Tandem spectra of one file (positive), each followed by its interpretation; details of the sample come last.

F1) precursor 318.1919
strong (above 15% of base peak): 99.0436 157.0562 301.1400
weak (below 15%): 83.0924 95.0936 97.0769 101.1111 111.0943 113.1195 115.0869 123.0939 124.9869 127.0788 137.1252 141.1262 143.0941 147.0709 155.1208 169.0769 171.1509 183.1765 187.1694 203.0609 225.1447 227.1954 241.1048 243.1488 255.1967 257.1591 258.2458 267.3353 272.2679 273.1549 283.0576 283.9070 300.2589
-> The ion is C15H28NO6+. This scan alone may not settle the call. Much of the strong signal is not assigned to this ion. RT = 3.6 min

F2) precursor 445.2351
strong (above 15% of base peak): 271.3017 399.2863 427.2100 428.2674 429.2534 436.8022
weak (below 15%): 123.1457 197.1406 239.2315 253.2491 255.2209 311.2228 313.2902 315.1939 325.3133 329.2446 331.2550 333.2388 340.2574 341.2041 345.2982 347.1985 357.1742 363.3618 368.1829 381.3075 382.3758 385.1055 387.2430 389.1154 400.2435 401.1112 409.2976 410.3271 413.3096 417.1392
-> Best ion formula, uncertain: C24H33N2O6+. This scan alone may not settle the call. Much of the strong signal is not assigned to this ion. RT = 3.6 min

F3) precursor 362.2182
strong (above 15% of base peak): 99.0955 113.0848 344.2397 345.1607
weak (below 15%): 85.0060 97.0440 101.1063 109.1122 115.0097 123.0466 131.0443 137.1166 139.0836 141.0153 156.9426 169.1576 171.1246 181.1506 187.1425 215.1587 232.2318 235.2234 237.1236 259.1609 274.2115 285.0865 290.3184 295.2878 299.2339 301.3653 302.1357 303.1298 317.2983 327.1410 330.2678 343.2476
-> The ion is C17H32NO7+. This scan alone may not settle the call. Much of the strong signal is not assigned to this ion. RT = 3.6 min

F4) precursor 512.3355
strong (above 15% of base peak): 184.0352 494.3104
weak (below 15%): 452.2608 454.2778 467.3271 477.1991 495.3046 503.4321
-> The ion is C24H51NO8P+. This scan alone may not settle the call. Much of the strong signal is not assigned to this ion. RT = 3.7 min

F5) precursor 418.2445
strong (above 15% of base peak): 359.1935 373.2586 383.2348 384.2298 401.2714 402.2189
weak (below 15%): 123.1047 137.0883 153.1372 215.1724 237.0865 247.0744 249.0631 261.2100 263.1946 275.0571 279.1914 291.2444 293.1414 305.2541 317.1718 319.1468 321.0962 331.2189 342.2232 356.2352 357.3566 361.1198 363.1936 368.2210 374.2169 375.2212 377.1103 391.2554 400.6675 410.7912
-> Best ion formula, uncertain: C20H36NO8+. This scan alone may not settle the call. Much of the strong signal is not assigned to this ion. RT = 3.7 min

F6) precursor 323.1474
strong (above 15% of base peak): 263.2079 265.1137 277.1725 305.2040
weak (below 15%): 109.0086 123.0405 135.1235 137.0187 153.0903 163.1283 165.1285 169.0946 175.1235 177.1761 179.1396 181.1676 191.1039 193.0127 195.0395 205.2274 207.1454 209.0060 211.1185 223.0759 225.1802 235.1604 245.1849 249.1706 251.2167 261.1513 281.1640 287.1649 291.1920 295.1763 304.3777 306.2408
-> Best ion formula, uncertain: C15H24NaO6+. Another ion of the same compound would help confirm this. Much of the strong signal is not assigned to this ion. RT = 3.8 min

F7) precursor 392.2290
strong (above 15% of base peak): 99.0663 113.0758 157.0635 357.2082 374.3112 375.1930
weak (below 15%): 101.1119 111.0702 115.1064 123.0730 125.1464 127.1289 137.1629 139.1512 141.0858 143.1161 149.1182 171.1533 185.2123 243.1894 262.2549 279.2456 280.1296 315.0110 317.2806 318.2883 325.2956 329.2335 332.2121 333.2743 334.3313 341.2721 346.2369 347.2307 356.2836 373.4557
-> Best ion formula, uncertain: C18H34NO8+. This scan alone may not settle the call. Much of the strong signal is not assigned to this ion. RT = 3.8 min

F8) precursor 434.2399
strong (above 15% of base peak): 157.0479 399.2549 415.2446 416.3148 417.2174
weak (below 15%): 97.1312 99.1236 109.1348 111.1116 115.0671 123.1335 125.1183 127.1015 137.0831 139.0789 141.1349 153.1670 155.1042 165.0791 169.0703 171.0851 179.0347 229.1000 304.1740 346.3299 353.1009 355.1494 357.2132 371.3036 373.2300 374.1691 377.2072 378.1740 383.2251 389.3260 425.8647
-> Best ion formula, uncertain: C20H36NO9+. This scan alone may not settle the call. RT = 3.9 min

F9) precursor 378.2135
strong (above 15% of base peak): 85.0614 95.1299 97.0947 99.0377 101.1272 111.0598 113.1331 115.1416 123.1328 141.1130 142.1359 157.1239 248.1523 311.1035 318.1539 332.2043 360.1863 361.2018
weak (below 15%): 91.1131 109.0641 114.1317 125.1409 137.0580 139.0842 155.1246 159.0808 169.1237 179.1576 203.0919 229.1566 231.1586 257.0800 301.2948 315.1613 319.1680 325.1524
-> Low-mass fragments fit 169.1237 C10H17O2+, 113.1331 C8H17+. RT = 4.0 min

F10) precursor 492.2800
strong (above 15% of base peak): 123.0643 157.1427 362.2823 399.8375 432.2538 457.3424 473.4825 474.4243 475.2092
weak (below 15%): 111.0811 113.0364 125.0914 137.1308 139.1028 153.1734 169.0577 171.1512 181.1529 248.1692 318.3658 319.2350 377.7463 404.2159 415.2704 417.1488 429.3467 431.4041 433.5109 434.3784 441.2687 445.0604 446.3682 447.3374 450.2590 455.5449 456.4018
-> Best ion formula, uncertain: C23H42NO10+. This scan alone may not settle the call. Much of the strong signal is not assigned to this ion. RT = 4.0 min

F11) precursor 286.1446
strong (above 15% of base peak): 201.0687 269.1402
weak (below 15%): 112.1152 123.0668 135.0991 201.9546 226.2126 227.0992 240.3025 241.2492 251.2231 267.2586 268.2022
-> Best ion formula, uncertain: C17H20NO3+. This scan alone may not settle the call. RT = 4.0 min

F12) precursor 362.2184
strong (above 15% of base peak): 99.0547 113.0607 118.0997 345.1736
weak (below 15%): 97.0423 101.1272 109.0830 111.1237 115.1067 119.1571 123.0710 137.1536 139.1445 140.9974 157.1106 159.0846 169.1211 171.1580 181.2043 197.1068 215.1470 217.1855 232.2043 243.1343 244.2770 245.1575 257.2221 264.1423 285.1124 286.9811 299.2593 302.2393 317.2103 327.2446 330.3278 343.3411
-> The ion is C17H32NO7+. This scan alone may not settle the call. Much of the strong signal is not assigned to this ion. RT = 4.0 min

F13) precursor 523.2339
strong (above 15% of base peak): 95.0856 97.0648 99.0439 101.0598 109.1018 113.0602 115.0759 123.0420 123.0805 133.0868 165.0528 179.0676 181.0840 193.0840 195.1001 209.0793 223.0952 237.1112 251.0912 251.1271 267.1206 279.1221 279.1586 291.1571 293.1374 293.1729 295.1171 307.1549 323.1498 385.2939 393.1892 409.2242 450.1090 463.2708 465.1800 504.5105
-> Best ion formula, uncertain: C28H36NaO8+. This scan alone may not settle the call. (p = 0.72). RT = 4.1 min.
Peaks:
  95.0856 = C7H11+
  97.0648 = C6H9O+
  99.0439 = C5H7O2+
  101.0598 = C5H9O2+
  109.1018 = C8H13+
  113.0602 = C6H9O2+
  115.0759 = C6H11O2+
  123.0420 = C5H8NaO2+
  123.0805 = C8H11O+
  165.0528 = C7H10NaO3+
  179.0676 = C8H12NaO3+
  181.0840 = C8H14NaO3+
  193.0840 = C9H14NaO3+
  195.1001 = C9H16NaO3+
  209.0793 = C9H14NaO4+
  223.0952 = C10H16NaO4+
  237.1112 = C11H18NaO4+
  251.0912 = C13H15O5+
  251.1271 = C12H20NaO4+
  267.1206 = C12H20NaO5+
  279.1221 = C13H20NaO5+
  291.1571 = C15H24NaO4+
  293.1374 = C14H22NaO5+
  293.1729 = C15H26NaO4+
  307.1549 = C17H23O5+
  323.1498 = C17H23O6+
  393.1892 = C19H30NaO7+
  409.2242 = C22H33O7+

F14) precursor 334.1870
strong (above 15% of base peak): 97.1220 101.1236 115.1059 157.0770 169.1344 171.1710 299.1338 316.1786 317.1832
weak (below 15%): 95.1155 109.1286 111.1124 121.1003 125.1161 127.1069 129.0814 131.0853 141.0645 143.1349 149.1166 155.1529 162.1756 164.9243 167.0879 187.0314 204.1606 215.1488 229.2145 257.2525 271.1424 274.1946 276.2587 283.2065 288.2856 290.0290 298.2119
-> The ion is C15H28NO7+. This scan alone may not settle the call. RT = 4.1 min

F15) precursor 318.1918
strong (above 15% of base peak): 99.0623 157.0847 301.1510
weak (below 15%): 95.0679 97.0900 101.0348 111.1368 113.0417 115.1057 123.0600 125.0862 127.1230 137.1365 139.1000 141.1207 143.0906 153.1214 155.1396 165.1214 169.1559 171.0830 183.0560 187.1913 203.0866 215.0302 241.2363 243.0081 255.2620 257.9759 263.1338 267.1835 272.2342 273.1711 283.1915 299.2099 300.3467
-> The ion is C15H28NO6+. This scan alone may not settle the call. RT = 4.2 min

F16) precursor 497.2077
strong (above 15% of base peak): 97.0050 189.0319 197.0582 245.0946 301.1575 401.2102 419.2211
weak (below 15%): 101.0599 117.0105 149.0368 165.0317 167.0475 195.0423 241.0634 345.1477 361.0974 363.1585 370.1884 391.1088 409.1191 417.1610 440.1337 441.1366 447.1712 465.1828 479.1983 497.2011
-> Best ion formula, uncertain: C21H39O9P2+. (p = 0.51). RT = 4.4 min.
Peaks:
  97.0050 = CH6O3P+
  149.0368 = C5H10O3P+
  167.0475 = C5H12O4P+
  189.0319 = C7H10O4P+
  197.0582 = C6H14O5P+
  241.0634 = C11H14O4P+
  245.0946 = C11H18O4P+
  301.1575 = C15H26O4P+
  401.2102 = C20H34O6P+ loss of CH5O3P
  447.1712 = C20H33O7P2+ loss of CH6O2

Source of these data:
MS platform: LTQ Velos ETD
Study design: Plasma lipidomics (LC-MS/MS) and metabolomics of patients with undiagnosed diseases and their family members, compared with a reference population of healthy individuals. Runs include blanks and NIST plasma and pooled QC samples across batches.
Method: LC-MS/MS lipidomics, positive mode
Run type: pooled QC
Project: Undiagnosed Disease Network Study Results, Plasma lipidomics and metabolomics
